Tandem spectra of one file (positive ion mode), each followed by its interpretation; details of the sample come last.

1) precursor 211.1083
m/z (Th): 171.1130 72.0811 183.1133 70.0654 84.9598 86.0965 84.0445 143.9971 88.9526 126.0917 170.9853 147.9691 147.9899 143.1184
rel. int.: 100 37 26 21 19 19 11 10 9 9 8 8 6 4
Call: Tentative composition C10H15N2O3+. RT 123 s.
Peak formulas, by exact mass: 70.0654 = C4H8N+ | 72.0811 = C4H10N+ | 84.0445 = C4H6NO+ | 86.0965 = C5H12N+ | 126.0917 = C7H12NO+ (C3H3NO2 lost) | 183.1133 = C9H15N2O2+ (CO lost)

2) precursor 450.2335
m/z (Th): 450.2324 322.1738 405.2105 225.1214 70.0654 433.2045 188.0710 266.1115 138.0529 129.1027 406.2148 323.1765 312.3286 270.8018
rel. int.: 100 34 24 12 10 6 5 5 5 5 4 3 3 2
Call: Ion C19H33N5NaO6+, likely [M+Na]+ of C19H33N5O6; structure open. RT 134 s.
Peak formulas, by exact mass: 70.0654 = C4H8N+ | 129.1027 = C6H13N2O+ | 138.0529 = C5H9NNaO2+ | 188.0710 = C11H10NO2+ | 225.1214 = C9H18N2NaO3+ | 266.1115 = C10H17N3NaO4+ | 405.2105 = C18H30N4NaO5+ (CH3NO lost) | 450.2324 = C19H33N5NaO6+ precursor

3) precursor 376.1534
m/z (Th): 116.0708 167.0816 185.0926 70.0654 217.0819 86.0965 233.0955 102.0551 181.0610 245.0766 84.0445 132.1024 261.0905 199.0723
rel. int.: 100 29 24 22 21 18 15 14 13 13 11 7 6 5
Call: [M+H]+ of C15H25N3O6S; a weak lead is Glu-Met-Pro, CSCCC(NC(=O)C(N)CCC(=O)O)C(=O)N1CCCC1C(=O)O or something close to it. RT 138 s.
Peak formulas, by exact mass: 70.0654 = C4H8N+ | 84.0445 = C4H6NO+ | 86.0965 = C5H12N+ | 102.0551 = C4H8NO2+ | 116.0708 = C5H10NO2+ | 132.1024 = C6H14NO2+ | 167.0816 = C8H11N2O2+ | 181.0610 = C8H9N2O3+ | 185.0926 = C8H13N2O3+ | 199.0723 = C8H11N2O4+ | 217.0819 = C8H13N2O5+ | 233.0955 = C9H17N2O3S+ | 245.0766 = C9H13N2O6+ | 261.0905 = C10H17N2O4S+
Structure candidates for C15H25N3O6S [M+H]+, most likely first: Glu-Met-Pro, CSCCC(NC(=O)C(N)CCC(=O)O)C(=O)N1CCCC1C(=O)O, p=0.57 | something else, p=0.43

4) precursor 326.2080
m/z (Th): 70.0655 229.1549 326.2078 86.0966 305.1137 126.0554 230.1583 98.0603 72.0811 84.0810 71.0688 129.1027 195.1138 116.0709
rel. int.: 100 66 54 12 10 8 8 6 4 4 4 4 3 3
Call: [M+H]+ of C16H27N3O4; a weak lead is Pro-Pro-Ile, CCC(C)C(NC(=O)C1CCCN1C(=O)C1CCCN1)C(=O)O or something close to it. Class: Polypeptides. RT 168 s.
Peak formulas, by exact mass: 70.0655 = C4H8N+ | 72.0811 = C4H10N+ | 84.0810 = C5H10N+ | 86.0966 = C5H12N+ | 98.0603 = C5H8NO+ | 126.0554 = C6H8NO2+ | 229.1549 = C11H21N2O3+ (C5H7NO lost) | 326.2078 = C16H28N3O4+ precursor
Structure candidates for C16H27N3O4 [M+H]+, most likely first: Pro-Pro-Ile, CCC(C)C(NC(=O)C1CCCN1C(=O)C1CCCN1)C(=O)O, p=0.10 | Pro-Pro-Leu, CC(C)CC(NC(=O)C1CCCN1C(=O)C1CCCN1)C(=O)O, p=0.08 | something else, p=0.82

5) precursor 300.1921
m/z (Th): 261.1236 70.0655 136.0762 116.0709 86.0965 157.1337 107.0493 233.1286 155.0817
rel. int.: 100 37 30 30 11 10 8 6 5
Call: Ion C14H26N3O4+, likely [M+H]+ of C14H25N3O4; structure open. RT 168 s.
Peak formulas, by exact mass: 70.0655 = C4H8N+ | 86.0965 = C5H12N+ | 107.0493 = C7H7O+ | 116.0709 = C5H10NO2+ | 136.0762 = C8H10NO+ | 155.0817 = C7H11N2O2+ | 157.1337 = C8H17N2O+ | 233.1286 = C13H17N2O2+ (CH9NO2 lost)

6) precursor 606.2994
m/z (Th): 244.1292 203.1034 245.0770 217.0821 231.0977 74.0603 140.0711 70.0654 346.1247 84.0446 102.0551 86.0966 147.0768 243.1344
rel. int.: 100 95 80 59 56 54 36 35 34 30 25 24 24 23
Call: By mass alone: 147.0768 C5H11N2O3+, 140.0711 C7H10NO2+, 102.0551 C4H8NO2+, 86.0966 C5H12N+, 84.0446 C4H6NO+, 74.0603 C3H8NO+, 70.0654 C4H8N+. Often a marker: 86.0966 (leucine or isoleucine immonium), 84.0446 (glutamate or glutamine fragment), 70.0654 (proline immonium); isomers are possible. RT 176 s.

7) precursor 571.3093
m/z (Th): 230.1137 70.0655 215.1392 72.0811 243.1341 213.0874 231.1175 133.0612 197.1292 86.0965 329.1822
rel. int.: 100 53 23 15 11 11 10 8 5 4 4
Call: By mass alone: 72.0811 C4H10N+, 70.0655 C4H8N+. Often a marker: 70.0655 (proline immonium); isomers are possible. RT 180 s.

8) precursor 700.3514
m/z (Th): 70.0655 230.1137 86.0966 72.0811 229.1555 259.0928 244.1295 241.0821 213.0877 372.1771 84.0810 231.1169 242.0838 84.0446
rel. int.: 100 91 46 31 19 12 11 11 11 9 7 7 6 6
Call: [M+H]+ of C30H49N7O12; a weak lead is CCC(C)C(NC(=O)C(CCC(=O)O)NC(=O)C(N)CCC(=O)O)C(=O)NC(C(=O)N1CCCC1C(=O)NC(CC(N)=O)C(=O)O)C(C)C or something close to it. Class: Carboxylic acids and derivatives. RT 193 s.
Peak formulas, by exact mass: 70.0655 = C4H8N+ | 72.0811 = C4H10N+ | 84.0446 = C4H6NO+ | 84.0810 = C5H10N+ | 86.0966 = C5H12N+ | 229.1555 = C11H21N2O3+ | 230.1137 = C9H16N3O4+ | 241.0821 = C10H13N2O5+ | 244.1295 = C10H18N3O4+ | 259.0928 = C10H15N2O6+
Structure candidates for C30H49N7O12 [M+H]+, most likely first: CCC(C)C(NC(=O)C(CCC(=O)O)NC(=O)C(N)CCC(=O)O)C(=O)NC(C(=O)N1CCCC1C(=O)NC(CC(N)=O)C(=O)O)C(C)C, p=0.31 | something else, p=0.69

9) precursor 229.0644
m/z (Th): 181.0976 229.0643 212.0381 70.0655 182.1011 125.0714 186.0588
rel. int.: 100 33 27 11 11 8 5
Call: Tentative composition C9H13N2O3S+. This spectrum alone may not be enough to confirm it. RT 194 s.
Peak formulas, by exact mass: 70.0655 = C4H8N+ | 125.0714 = C6H9N2O+ | 181.0976 = C9H13N2O2+ (OS lost) | 186.0588 = C8H12NO2S+ (HNCO lost) | 212.0381 = C9H10NO3S+ (NH3 lost) | 229.0643 = C9H13N2O3S+ precursor

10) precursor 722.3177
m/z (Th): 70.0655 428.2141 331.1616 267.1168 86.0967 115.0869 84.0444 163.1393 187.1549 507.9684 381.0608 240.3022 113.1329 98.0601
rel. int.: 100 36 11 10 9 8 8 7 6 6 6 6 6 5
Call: Ion C32H48N7O10S+, likely [M+H]+ of C32H47N7O10S; structure open. Class: Polypeptides. This scan alone may not settle the call. RT 217 s.
Peak formulas, by exact mass: 70.0655 = C4H8N+ | 84.0444 = C4H6NO+ | 86.0967 = C5H12N+ | 98.0601 = C5H8NO+ | 113.1329 = C8H17+ | 115.0869 = C5H11N2O+ | 187.1549 = C8H19N4O+
Structure candidates for C32H47N7O10S [M+H]+, most likely first: CS(=O)CCC(N)C(=O)NC(Cc1ccccc1)C(=O)N1CCCC1C(=O)N1CCCC1C(=O)NC(CCC(N)=O)C(=O)NC(CO)C(=O)O (in silico), p=0.12 | something else, p=0.88

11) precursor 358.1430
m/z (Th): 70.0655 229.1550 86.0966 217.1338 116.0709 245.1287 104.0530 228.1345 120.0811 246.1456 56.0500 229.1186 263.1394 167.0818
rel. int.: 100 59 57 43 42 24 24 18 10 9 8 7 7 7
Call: Ion C15H24N3O5S+, likely [M+H]+ of C15H23N3O5S; structure open. Class: Carboxylic acids and derivatives. RT 218 s.
Peak formulas, by exact mass: 56.0500 = C3H6N+ | 70.0655 = C4H8N+ | 86.0966 = C5H12N+ | 104.0530 = C4H10NS+ | 116.0709 = C5H10NO2+ | 120.0811 = C8H10N+ | 167.0818 = C8H11N2O2+ | 217.1338 = C13H17N2O+ | 228.1345 = C10H18N3O3+ | 229.1186 = C10H17N2O4+ | 229.1550 = C11H21N2O3+ | 245.1287 = C14H17N2O2+ | 246.1456 = C10H20N3O4+ | 263.1394 = C14H19N2O3+ (CH5NO2S lost)

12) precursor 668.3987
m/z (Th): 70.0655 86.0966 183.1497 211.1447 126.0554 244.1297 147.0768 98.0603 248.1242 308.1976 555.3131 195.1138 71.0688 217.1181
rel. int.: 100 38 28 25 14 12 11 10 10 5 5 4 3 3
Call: [M+H]+ of C31H53N7O9; a weak lead is CCC(C)C(N)C(=O)N1CCCC1C(=O)N1CCCC1C(=O)NC(CC(C)C)C(=O)NC(C(=O)NC(CCC(N)=O)C(=O)O)C(C)O or something close to it. Class: Polypeptides. RT 220 s.
Peak formulas, by exact mass: 70.0655 = C4H8N+ | 86.0966 = C5H12N+ | 98.0603 = C5H8NO+ | 126.0554 = C6H8NO2+ | 147.0768 = C5H11N2O3+ | 183.1497 = C10H19N2O+ | 195.1138 = C10H15N2O2+ | 211.1447 = C11H19N2O2+ | 244.1297 = C10H18N3O4+ | 248.1242 = C9H18N3O5+ | 308.1976 = C16H26N3O3+ | 555.3131 = C25H43N6O8+
Structure candidates for C31H53N7O9 [M+H]+, most likely first: CCC(C)C(N)C(=O)N1CCCC1C(=O)N1CCCC1C(=O)NC(CC(C)C)C(=O)NC(C(=O)NC(CCC(N)=O)C(=O)O)C(C)O, p=0.19 | something else, p=0.81

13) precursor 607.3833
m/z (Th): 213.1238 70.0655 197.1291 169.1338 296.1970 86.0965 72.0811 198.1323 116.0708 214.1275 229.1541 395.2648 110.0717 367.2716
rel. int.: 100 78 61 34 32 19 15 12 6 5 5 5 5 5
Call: [M+H]+ of C30H50N6O7; a weak lead is CC(C)C(NC(=O)C1CCCN1)C(=O)NC(C(=O)NC(C(=O)N1CCCC1C(=O)N1CCCC1C(=O)O)C(C)C)C(C)C or something close to it. Class: Polypeptides. RT 223 s.
Peak formulas, by exact mass: 70.0655 = C4H8N+ | 72.0811 = C4H10N+ | 86.0965 = C5H12N+ | 110.0717 = C5H8N3+ | 116.0708 = C5H10NO2+ | 169.1338 = C9H17N2O+ | 197.1291 = C10H17N2O2+ | 213.1238 = C10H17N2O3+ | 296.1970 = C15H26N3O3+ | 367.2716 = C19H35N4O3+ | 395.2648 = C20H35N4O4+
Structure candidates for C30H50N6O7 [M+H]+, most likely first: CC(C)C(NC(=O)C1CCCN1)C(=O)NC(C(=O)NC(C(=O)N1CCCC1C(=O)N1CCCC1C(=O)O)C(C)C)C(C)C, p=0.60 | something else, p=0.40

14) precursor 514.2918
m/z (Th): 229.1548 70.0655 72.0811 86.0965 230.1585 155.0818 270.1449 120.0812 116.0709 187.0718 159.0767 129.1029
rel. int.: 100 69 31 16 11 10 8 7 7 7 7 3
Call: Ranked ion formulas (unconfirmed): C28H40N3O6+ (score 0.40, explains 90%). By mass alone: 159.0767 C6H11N2O3+, 155.0818 C7H11N2O2+, 120.0812 C8H10N+, 116.0709 C5H10NO2+, 86.0965 C5H12N+, 72.0811 C4H10N+, 70.0655 C4H8N+. Often a marker: 86.0965 (leucine or isoleucine immonium), 70.0655 (proline immonium); isomers are possible. RT 226 s.

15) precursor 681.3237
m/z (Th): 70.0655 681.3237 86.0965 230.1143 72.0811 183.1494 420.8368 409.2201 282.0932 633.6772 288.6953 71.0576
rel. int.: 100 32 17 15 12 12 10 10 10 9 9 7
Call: [M+Na]+ of C32H46N6O9; a weak lead is CC(NC(=O)C(N)C(C)C)C(=O)N1CCCC1C(=O)NC(Cc1ccccc1)C(=O)N1CCCC1C(=O)NC(CCC(=O)O)C(=O)O or something close to it. Class: Carboxylic acids and derivatives. This ion alone may not settle the call. RT 236 s.
Peak formulas, by exact mass: 70.0655 = C4H8N+ | 72.0811 = C4H10N+ | 86.0965 = C5H12N+ | 183.1494 = C10H19N2O+ | 230.1143 = C9H16N3O4+ | 282.0932 = C8H16N3O8+ | 681.3237 = C32H46N6NaO9+ precursor

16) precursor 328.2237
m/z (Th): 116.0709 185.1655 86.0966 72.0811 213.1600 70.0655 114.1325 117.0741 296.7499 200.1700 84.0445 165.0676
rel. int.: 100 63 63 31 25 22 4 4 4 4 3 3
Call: [M+H]+ of C16H29N3O4; a weak lead is Leu-Val-Pro, CC(C)CC(N)C(=O)NC(C(=O)N1CCCC1C(=O)O)C(C)C or something close to it. Class: Carboxylic acids and derivatives. RT 244 s.
Peak formulas, by exact mass: 70.0655 = C4H8N+ | 72.0811 = C4H10N+ | 86.0966 = C5H12N+ | 116.0709 = C5H10NO2+ | 185.1655 = C10H21N2O+ | 213.1600 = C11H21N2O2+
Structure candidates for C16H29N3O4 [M+H]+, most likely first: Ile-Val-Pro, CCC(C)C(N)C(=O)NC(C(=O)N1CCCC1C(=O)O)C(C)C, p=0.10 | Val-Ile-Pro, CCC(C)C(NC(=O)C(N)C(C)C)C(=O)N1CCCC1C(=O)O, p=0.08 | Leu-Val-Pro, CC(C)CC(N)C(=O)NC(C(=O)N1CCCC1C(=O)O)C(C)C, p=0.06 | Val-Leu-Pro, CC(C)CC(NC(=O)C(N)C(C)C)C(=O)N1CCCC1C(=O)O, p=0.04 | something else, p=0.72

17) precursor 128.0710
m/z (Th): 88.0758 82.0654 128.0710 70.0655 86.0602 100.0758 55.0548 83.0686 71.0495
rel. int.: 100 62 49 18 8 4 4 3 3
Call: Ion C6H10NO2+, likely [M+H]+ of C6H9NO2; structure open. Class: Carboxylic acids and derivatives. RT 247 s.
Peak formulas, by exact mass: 70.0655 = C4H8N+ (C2H2O2 lost) | 82.0654 = C5H8N+ (CH2O2 lost) | 86.0602 = C4H8NO+ (C2H2O lost) | 100.0758 = C5H10NO+ (CO lost) | 128.0710 = C6H10NO2+ precursor
Structure candidates for C6H9NO2 [M+H]+, most likely first: 2,3,4,5-tetrahydropyridine-2-carboxylic acid, O=C(O)C1CCCC=N1, p=0.11 | 4-methyl-2,3-dihydro-1H-pyrrole-2-carboxylic acid, CC1=CNC(C(=O)O)C1, p=0.06 | something else, p=0.83

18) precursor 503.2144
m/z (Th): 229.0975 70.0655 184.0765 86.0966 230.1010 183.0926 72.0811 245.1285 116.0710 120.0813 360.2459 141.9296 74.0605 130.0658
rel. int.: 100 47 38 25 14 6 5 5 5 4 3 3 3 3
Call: Ranked ion formulas (unconfirmed): C24H31N4O8+ (score 0.16, explains 84%). By mass alone: 86.0966 C5H12N+, 72.0811 C4H10N+, 70.0655 C4H8N+. Often a marker: 86.0966 (leucine or isoleucine immonium), 70.0655 (proline immonium); isomers are possible. RT 254 s.

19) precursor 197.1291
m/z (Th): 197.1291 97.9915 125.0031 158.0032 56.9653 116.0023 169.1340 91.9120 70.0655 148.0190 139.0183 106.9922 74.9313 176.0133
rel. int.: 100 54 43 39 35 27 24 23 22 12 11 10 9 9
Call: Tentative composition C10H17N2O2+. May be an in-source fragment. Much of the strong signal is not assigned to this ion. RT 284 s.

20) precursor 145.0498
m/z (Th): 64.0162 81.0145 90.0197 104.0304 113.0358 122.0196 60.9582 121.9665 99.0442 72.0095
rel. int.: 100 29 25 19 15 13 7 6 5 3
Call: Composition C6H9O4+; not identified further. Much of the strong signal is not assigned to this ion. RT 328 s.

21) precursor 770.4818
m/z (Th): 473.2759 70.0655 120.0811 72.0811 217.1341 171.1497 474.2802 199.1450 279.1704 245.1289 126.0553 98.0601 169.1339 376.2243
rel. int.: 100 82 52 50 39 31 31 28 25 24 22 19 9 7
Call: Ion C40H64N7O8+, likely [M+H]+ of C40H63N7O8; structure open. Class: Polypeptides. RT 330 s.
Peak formulas, by exact mass: 70.0655 = C4H8N+ | 72.0811 = C4H10N+ | 98.0601 = C5H8NO+ | 120.0811 = C8H10N+ | 126.0553 = C6H8NO2+ | 169.1339 = C9H17N2O+ | 171.1497 = C9H19N2O+ | 199.1450 = C10H19N2O2+ | 217.1341 = C13H17N2O+ | 245.1289 = C14H17N2O2+ | 279.1704 = C15H23N2O3+ | 473.2759 = C25H37N4O5+
Structure candidates for C40H63N7O8 [M+H]+, most likely first: CC(C)CC(NC(=O)C(Cc1ccccc1)NC(=O)C1CCCN1C(=O)C1CCCN1C(=O)C(NC(=O)C(NC(=O)C(N)C(C)C)C(C)C)C(C)C)C(=O)O (in silico), p=0.13 | CCC(C)C(NC(=O)C(Cc1ccccc1)NC(=O)C1CCCN1C(=O)C1CCCN1C(=O)C(NC(=O)C(NC(=O)C(N)C(C)C)C(C)C)C(C)C)C(=O)O (in silico), p=0.03 | something else, p=0.84

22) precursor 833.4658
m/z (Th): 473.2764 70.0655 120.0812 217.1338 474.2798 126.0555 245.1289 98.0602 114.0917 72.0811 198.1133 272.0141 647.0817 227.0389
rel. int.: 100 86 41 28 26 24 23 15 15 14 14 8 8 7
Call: By mass alone: 126.0555 C6H8NO2+, 120.0812 C8H10N+, 114.0917 C6H12NO+, 98.0602 C5H8NO+, 72.0811 C4H10N+, 70.0655 C4H8N+. Often a marker: 120.0812 (phenylalanine immonium), 70.0655 (proline immonium); isomers are possible. RT 352 s.

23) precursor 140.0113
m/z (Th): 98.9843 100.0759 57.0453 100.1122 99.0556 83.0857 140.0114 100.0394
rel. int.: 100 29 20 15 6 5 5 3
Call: No annotation. RT 353 s.

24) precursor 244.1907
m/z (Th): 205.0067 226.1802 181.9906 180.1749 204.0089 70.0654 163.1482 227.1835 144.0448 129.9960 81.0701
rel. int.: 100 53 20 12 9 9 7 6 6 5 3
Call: Ion C13H26NO3+, likely [M+H]+ of C13H25NO3; structure open. Much of the strong signal is not assigned to this ion. RT 364 s.

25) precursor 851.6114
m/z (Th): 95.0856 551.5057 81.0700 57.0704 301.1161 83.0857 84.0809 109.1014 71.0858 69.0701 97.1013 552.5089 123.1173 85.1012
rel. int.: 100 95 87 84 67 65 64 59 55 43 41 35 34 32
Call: Tentative composition C44H88N2O11P+. RT 381 s.
Peak formulas, by exact mass: 57.0704 = C4H9+ | 69.0701 = C5H9+ | 71.0858 = C5H11+ | 81.0700 = C6H9+ | 83.0857 = C6H11+ | 84.0809 = C5H10N+ | 85.1012 = C6H13+ | 95.0856 = C7H11+ | 97.1013 = C7H13+ | 109.1014 = C8H13+ | 123.1173 = C9H15+ | 301.1161 = C9H22N2O7P+
Structure candidates for C44H87N2O11P [M+H]+, most likely first: CCCCCCCCCCCCCCCCC(=O)OCC(COP(=O)(O)OCC(O)COC(=O)C(N)CCCCN)OC(=O)CCCCCCCCCCCCCC, p=0.17 | CCC(C)CCCCCCCCCCCCC(=O)OCC(COP(=O)(O)OCC(O)COC(=O)C(N)CCCCN)OC(=O)CCCCCCCCCCC(C)CC, p=0.09 | CCCCCCCCCCCCCCCCC(=O)OC(COC(=O)CCCCCCCCCCCCCC)COP(=O)(O)OCC(O)COC(=O)C(N)CCCCN (in silico), p=0.04 | CCCCCCCCCCCCCCCC(=O)OCC(COP(=O)(O)OCC(O)COC(=O)C(N)CCCCN)OC(=O)CCCCCCCCCCCCCCC, p=0.04 | something else, p=0.66

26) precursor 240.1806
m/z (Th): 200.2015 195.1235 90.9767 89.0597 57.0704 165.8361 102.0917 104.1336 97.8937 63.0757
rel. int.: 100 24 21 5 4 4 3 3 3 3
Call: Mass differences fit C2H7N to 195.1235. RT 384 s.

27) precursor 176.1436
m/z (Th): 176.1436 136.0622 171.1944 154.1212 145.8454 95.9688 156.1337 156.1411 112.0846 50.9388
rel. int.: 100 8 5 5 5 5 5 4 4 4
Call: Tentative composition C12H18N+. RT 403 s.

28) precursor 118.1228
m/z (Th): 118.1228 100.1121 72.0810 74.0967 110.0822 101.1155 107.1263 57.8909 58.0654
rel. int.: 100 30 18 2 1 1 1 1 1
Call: Likely N,N-Diethylethanolamine, CCN(CC)CCO (C6H15NO, [M+H]+). RT 405 s.
Peak formulas, by exact mass: 72.0810 = C4H10N+ (C2H6O lost) | 74.0967 = C4H12N+ (C2H4O lost) | 100.1121 = C6H14N+ (H2O lost) | 118.1228 = C6H16NO+ precursor
Structure candidates for C6H15NO [M+H]+, most likely first: N,N-Diethylethanolamine, CCN(CC)CCO, p=0.88 | something else, p=0.12

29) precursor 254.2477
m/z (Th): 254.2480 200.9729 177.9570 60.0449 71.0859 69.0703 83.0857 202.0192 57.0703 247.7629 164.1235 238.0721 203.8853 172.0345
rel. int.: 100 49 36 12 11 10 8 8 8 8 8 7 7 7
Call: Composition C16H32NO+; not identified further. This scan alone may not settle the call. RT 416 s.

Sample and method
Organism: Staphylococcus aureus
Acquired on: Q Exactive
Preparation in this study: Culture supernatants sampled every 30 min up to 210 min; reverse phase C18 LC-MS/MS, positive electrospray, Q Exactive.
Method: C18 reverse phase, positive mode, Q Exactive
Medium: RPMI + 10% LB
Material: culture supernatant
Time: 120 min
Title: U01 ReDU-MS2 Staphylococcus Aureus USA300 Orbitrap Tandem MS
